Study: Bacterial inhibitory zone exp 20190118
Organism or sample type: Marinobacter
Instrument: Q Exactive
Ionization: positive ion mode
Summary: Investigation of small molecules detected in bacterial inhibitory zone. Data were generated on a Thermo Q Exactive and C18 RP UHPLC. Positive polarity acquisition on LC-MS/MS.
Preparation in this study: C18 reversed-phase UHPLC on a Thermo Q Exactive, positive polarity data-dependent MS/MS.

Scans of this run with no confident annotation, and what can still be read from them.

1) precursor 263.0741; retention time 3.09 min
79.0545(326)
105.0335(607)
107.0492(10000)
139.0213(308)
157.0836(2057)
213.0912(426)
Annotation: Formula candidates: C14H15O3S+, score 0.32. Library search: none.

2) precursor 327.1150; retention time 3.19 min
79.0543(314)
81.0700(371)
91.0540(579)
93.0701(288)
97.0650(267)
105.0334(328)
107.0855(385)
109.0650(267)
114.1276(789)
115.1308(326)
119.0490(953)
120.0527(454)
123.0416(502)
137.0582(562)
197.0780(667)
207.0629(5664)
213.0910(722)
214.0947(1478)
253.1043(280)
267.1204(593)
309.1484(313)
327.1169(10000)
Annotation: Small ions: 114.1276 C7H16N+, 107.0855 C8H11+, 93.0701 C7H9+, 81.0700 C6H9+, 79.0543 C6H7+. Formula: undetermined. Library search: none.

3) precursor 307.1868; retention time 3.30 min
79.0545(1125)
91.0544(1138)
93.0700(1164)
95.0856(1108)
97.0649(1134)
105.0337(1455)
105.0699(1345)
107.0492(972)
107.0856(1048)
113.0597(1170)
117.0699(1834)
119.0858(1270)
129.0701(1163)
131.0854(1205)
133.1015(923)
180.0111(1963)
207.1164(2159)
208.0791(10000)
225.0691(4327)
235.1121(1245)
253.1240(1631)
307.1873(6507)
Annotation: Small ions: 133.1015 C10H13+, 129.0701 C10H9+, 119.0858 C9H11+, 107.0856 C8H11+, 105.0699 C8H9+, 95.0856 C7H11+, 93.0700 C7H9+, 91.0544 C7H7+, 79.0545 C6H7+. Formula: undetermined. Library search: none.

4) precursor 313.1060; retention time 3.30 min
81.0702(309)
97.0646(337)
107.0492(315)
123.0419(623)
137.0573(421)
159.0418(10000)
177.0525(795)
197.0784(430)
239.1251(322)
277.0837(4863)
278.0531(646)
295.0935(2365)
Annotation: Neutral losses: 2 H2O to 277.0837. Formula candidates: C16H18NaO5+, score 0.26. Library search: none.

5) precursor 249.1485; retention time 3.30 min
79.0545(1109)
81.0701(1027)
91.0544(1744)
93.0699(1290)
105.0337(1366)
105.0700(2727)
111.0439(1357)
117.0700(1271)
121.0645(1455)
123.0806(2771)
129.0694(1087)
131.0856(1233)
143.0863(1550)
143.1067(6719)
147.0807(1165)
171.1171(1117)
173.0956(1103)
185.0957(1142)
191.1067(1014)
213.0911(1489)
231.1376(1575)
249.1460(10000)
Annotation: Neutral losses: H2O to 231.1376. Formula candidates: C15H21O3+, score 0.85. Under C15H21O3+: main product ions: 231.1376 C15H19O2+, 191.1067 C12H15O2+, 185.0957 C13H13O+, 173.0956 C12H13O+, 171.1171 C13H15+, 147.0807 C10H11O+, 143.1067 C8H15O2+, 143.0863 C11H11+, 131.0856 C10H11+, 129.0694 C10H9+, 123.0806 C8H11O+, 121.0645 C8H9O+, 117.0700 C9H9+, 111.0439 C6H7O2+, 105.0700 C8H9+, 105.0337 C7H5O+, 93.0699 C7H9+, 91.0544 C7H7+, 81.0701 C6H9+, 79.0545 C6H7+. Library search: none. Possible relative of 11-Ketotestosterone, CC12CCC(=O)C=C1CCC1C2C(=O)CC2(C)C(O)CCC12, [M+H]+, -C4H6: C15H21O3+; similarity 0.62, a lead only.

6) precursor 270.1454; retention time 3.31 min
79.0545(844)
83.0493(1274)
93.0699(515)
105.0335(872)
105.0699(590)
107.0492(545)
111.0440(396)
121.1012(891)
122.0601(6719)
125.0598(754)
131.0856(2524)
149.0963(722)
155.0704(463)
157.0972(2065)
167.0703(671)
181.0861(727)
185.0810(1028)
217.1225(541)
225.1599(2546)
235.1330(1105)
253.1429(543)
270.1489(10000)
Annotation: Small ions: 131.0856 C10H11+, 121.1012 C9H13+, 105.0699 C8H9+, 93.0699 C7H9+, 79.0545 C6H7+. Formula: undetermined. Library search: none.

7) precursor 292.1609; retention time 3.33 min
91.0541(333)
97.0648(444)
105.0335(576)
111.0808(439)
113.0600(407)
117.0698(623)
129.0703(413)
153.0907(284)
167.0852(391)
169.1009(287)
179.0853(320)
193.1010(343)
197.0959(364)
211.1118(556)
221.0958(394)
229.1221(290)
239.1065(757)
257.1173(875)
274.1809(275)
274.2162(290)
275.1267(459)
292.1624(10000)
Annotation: Formula: undetermined. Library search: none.

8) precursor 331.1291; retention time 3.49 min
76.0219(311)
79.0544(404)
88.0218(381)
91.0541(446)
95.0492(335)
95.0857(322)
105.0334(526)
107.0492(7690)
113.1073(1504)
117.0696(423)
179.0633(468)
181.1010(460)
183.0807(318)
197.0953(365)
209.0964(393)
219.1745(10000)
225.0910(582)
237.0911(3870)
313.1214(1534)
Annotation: Small ions: 113.1073 C6H13N2+. Formula candidates: C16H24ClO5+, score 0.09. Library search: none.
